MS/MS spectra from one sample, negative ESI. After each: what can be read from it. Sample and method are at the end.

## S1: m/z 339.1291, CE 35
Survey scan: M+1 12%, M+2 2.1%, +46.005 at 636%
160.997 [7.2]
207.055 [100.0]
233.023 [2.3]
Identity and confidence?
The ion is C13H23O10-. This scan alone may not settle the call. Much of the strong signal is not assigned to this ion. It comes off at 1221 s.

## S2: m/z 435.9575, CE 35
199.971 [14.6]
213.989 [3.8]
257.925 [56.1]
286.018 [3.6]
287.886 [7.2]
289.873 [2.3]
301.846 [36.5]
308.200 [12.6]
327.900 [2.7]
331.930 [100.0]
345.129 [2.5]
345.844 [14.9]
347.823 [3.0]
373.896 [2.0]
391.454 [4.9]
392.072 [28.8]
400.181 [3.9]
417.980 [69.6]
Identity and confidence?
Likely inorganic or metal-containing ion. It comes off at 1224 s.

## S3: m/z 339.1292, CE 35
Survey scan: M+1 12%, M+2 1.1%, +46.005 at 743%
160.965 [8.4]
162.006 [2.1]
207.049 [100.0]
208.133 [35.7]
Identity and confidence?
The ion is C13H23O10-. This scan alone may not settle the call. It comes off at 1227 s.

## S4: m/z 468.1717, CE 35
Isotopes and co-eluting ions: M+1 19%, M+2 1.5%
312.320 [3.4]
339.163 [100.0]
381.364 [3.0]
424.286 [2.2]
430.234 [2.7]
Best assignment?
Formula candidates: C30H27ClNO2-, score 0.08. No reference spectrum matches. It comes off at 1228 s.

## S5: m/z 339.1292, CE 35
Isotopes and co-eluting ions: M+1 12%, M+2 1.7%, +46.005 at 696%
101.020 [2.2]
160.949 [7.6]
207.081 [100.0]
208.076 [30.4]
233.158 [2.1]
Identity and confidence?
The ion is C13H23O10-. This scan alone may not settle the call. Much of the strong signal is not assigned to this ion. It comes off at 1229 s.

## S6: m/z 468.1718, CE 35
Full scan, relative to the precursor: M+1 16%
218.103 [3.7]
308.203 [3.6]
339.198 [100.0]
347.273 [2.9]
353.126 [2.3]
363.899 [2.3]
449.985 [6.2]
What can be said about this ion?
Formula candidates: C22H32NO6P2-, score 0.17. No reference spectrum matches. It comes off at 1230 s.

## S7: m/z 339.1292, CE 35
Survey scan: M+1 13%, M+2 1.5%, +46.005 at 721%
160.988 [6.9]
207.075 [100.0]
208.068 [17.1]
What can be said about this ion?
The ion is C13H23O10-. This scan alone may not settle the call. Much of the strong signal is not assigned to this ion. It comes off at 1232 s.

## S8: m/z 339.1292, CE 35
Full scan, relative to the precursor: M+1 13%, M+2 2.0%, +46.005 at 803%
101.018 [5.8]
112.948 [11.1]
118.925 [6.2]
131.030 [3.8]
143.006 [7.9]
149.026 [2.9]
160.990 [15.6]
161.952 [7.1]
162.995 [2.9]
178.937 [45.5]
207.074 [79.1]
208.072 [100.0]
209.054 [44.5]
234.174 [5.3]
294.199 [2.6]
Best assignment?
The ion is C13H23O10-. This scan alone may not settle the call. It comes off at 1234 s.

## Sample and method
Listed for the study as a whole: Petroselinum crispum, blank sample
Instrument: LTQ-FT (Thermo Fisher Scientific)
This injection: treatment: cultivation shelf grown, 34S labeled; organism: Petroselinum crispum; cultivar: Paramount
Title: LC-MS analysis of parsley
